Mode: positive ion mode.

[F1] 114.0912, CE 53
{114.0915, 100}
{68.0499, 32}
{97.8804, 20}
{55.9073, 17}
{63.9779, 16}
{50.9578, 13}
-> Ion formula C6H12NO+; adduct and structure open. The spectrum may be mixed. Retention time: 1083 s.

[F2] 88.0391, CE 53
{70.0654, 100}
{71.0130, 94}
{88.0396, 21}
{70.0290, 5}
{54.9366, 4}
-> Ion formula C3H6NO2+; adduct and structure open. The spectrum may be mixed. Retention time: 1072 s.

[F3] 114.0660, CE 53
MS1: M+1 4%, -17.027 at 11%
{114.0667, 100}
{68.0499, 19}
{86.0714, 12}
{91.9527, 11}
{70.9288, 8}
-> Ion formula C4H8N3O+; adduct and structure open. Retention time: 1086 s.

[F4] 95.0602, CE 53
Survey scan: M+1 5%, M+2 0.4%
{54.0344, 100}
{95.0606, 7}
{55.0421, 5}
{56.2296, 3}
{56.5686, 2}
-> Ion formula C5H7N2+; adduct and structure open. Retention time: 1089 s.
Assigned peaks: 95.0606 C5H7N2+ precursor; 54.0344 C3H4N+ (loss of C2H3N)

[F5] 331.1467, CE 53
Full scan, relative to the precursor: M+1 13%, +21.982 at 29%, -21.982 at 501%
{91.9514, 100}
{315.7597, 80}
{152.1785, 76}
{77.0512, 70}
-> Ion formula C12H24N2NaO7+; adduct and structure open. Another ion of the same compound would help confirm this. Some main peaks are unassigned, so the spectrum may be mixed. Retention time: 1073 s.

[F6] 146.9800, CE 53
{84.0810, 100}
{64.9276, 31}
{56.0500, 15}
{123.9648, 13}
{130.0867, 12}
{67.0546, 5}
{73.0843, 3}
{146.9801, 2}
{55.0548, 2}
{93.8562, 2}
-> Formula: undetermined. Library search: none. The spectrum may be mixed. Retention time: 1072 s.

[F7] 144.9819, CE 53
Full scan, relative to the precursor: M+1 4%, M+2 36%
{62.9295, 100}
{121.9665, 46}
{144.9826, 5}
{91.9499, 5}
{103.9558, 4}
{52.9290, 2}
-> Likely inorganic or metal-containing ion. Retention time: 1086 s.

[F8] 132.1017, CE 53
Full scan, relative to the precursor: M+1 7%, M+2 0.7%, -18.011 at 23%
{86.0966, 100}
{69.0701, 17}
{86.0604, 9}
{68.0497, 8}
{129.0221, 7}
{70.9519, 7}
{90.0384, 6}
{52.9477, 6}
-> Likely Leucine, CC(C)CC(N)C(=O)O or a close isomer (C6H13NO2, [M+H]+). Likely class: Carboxylic acids and derivatives. Retention time: 1072 s.
Chance of each structure for C6H13NO2 [M+H]+: Leucine, CC(C)CC(N)C(=O)O (0.40); not listed (0.60)
Assigned peaks: 86.0966 C5H12N+ (loss of CH2O2); 86.0604 C4H8NO+ (loss of C2H6O); 69.0701 C5H9+ (loss of CH5NO2); 68.0497 C4H6N+ (loss of C2H8O2)

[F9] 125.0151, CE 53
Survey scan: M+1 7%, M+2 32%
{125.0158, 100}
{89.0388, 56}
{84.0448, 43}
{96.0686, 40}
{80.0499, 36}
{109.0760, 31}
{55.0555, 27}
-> Ion formula C7H6Cl+; adduct and structure open. This scan alone may not settle the call. Retention time: 1082 s.

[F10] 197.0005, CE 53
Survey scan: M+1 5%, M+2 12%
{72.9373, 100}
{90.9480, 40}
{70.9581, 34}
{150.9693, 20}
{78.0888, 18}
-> Likely inorganic or metal-containing ion. Retention time: 1079 s.

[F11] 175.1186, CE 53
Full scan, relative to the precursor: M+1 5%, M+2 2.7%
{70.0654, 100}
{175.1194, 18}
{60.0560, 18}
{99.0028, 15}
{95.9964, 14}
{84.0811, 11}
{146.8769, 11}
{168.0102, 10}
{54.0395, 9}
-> [M+H]+ of C6H14N4O2; best candidate, uncertain: Arginine, NC(N)=NCCCC(N)C(=O)O. Likely class: Carboxylic acids and derivatives. Retention time: 1072 s.
Chance of each structure for C6H14N4O2 [M+H]+: Arginine, NC(N)=NCCCC(N)C(=O)O (0.56); not listed (0.44)
Assigned peaks: 175.1194 C6H15N4O2+ precursor; 84.0811 C5H10N+ (loss of CH5N3O2); 70.0654 C4H8N+ (loss of C2H7N3O2)

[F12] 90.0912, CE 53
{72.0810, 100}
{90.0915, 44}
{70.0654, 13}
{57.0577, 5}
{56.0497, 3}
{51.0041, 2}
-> [M+H]+ of C4H11NO; best candidate, uncertain: Dimethylethanolamine, CN(C)CCO. Likely class: Organonitrogen compounds. The spectrum may be mixed. Retention time: 1072 s.
Chance of each structure for C4H11NO [M+H]+: Dimethylethanolamine, CN(C)CCO (0.58); not listed (0.42)
Assigned peaks: 90.0915 C4H12NO+ precursor; 72.0810 C4H10N+ (loss of H2O)

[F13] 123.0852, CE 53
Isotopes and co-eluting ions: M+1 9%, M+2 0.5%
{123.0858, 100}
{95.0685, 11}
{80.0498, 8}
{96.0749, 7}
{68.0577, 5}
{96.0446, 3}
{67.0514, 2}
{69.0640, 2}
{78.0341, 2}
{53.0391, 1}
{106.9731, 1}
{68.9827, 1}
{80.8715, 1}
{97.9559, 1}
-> Mass differences fit HCN to 96.0749. Formula: undetermined. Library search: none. Retention time: 1075 s.

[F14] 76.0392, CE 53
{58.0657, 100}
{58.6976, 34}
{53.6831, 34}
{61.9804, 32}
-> Ion formula C2H6NO2+; adduct and structure open. This scan alone may not settle the call. Some main peaks are unassigned, so the spectrum may be mixed. Retention time: 1073 s.

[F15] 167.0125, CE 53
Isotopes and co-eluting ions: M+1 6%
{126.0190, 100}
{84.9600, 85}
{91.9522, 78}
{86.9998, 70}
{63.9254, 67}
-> Likely inorganic or metal-containing ion. This scan alone may not settle the call. Retention time: 1086 s.

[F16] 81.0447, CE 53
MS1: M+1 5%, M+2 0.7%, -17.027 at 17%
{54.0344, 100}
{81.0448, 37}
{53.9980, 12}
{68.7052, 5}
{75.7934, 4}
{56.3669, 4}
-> C4H5N2+; most likely C4H4N2 as [M+H]+. No structure assigned. Retention time: 1082 s.
Chance of each structure for C4H4N2 [M+H]+: Pyrimidine, c1cncnc1 (0.29); Pyridazine, c1ccnnc1 (0.07); Pyrazine, c1cnccn1 (0.07); not listed (0.57)
Assigned peaks: 81.0448 C4H5N2+ precursor; 54.0344 C3H4N+ (loss of HCN)

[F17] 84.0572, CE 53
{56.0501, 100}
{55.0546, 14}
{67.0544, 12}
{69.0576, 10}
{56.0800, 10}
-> Formula: undetermined. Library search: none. The spectrum may be mixed. Retention time: 1072 s.

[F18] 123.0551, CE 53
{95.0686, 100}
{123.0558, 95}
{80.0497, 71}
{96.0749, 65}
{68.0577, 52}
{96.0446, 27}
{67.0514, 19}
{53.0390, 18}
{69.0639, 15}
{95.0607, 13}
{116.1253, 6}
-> Ion formula C6H7N2O+; adduct and structure open. The spectrum may be mixed. Retention time: 1076 s.

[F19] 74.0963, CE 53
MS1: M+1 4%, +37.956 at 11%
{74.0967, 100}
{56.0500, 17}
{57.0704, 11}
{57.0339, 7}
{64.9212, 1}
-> Ion formula probably C4H12N+. Retention time: 1075 s.

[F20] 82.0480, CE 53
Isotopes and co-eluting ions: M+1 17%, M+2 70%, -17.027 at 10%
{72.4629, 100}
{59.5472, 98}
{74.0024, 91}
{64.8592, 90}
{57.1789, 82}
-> Ion formula C4H5N2+; adduct and structure open. The selected precursor is its M+1 isotope peak. Retention time: 1079 s.

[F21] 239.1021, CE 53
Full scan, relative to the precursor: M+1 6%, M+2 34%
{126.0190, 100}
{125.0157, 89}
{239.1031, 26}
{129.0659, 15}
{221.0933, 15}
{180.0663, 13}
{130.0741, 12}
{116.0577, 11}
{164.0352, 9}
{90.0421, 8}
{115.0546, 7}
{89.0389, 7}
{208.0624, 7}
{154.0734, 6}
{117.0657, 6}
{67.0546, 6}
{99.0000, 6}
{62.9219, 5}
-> Ion formula C13H17ClNO+; adduct and structure open. The selected precursor is its M+1 isotope peak. Retention time: 1075 s.

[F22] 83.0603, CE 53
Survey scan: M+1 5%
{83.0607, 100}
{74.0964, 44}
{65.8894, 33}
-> Ion formula C4H7N2+; adduct and structure open. This scan alone may not settle the call. Retention time: 1085 s.

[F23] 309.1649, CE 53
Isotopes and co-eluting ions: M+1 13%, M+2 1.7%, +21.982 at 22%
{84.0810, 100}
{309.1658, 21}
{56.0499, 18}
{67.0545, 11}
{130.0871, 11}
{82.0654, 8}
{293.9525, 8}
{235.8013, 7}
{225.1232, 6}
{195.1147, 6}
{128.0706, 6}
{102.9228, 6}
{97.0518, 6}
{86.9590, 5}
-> [M+H]+ of C12H24N2O7; best candidate, uncertain: fructosyl-lysine, NC(CCCCNCC(=O)C(O)C(O)C(O)CO)C(=O)O. Likely class: Carboxylic acids and derivatives. Retention time: 1076 s.
Chance of each structure for C12H24N2O7 [M+H]+: fructosyl-lysine, NC(CCCCNCC(=O)C(O)C(O)C(O)CO)C(=O)O (0.67); not listed (0.33)
Assigned peaks: 309.1658 C12H25N2O7+ precursor; 225.1232 C11H17N2O3+ (loss of CH8O4); 130.0871 C6H12NO2+ (loss of C6H13NO5); 128.0706 C6H10NO2+ (loss of C6H15NO5); 84.0810 C5H10N+; 82.0654 C5H8N+; 67.0545 C5H7+; 56.0499 C3H6N+

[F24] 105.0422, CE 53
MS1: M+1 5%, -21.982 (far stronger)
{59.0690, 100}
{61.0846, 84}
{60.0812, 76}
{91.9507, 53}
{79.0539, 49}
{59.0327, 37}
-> Ion formula probably C4H6N2Na+. Another ion of the same compound would help confirm this. Some main peaks are unassigned, so the spectrum may be mixed. Retention time: 1082 s.

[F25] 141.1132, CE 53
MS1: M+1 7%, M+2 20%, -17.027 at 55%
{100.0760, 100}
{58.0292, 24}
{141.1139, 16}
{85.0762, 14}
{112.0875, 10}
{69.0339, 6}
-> Ion formula probably C6H13N4+. Some main peaks are unassigned, so the spectrum may be mixed. Retention time: 1086 s.

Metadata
Source: Rattus norvegicus
Mass spectrometer: Thermo Q Exactive Orbitrap
Study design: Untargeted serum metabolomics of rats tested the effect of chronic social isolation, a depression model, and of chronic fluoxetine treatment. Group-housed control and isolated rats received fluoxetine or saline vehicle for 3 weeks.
Time: 3 weeks treatment
Health: control (group housed)
Dose: 15 mg/kg/day
Treatment: fluoxetine
Material: serum
Data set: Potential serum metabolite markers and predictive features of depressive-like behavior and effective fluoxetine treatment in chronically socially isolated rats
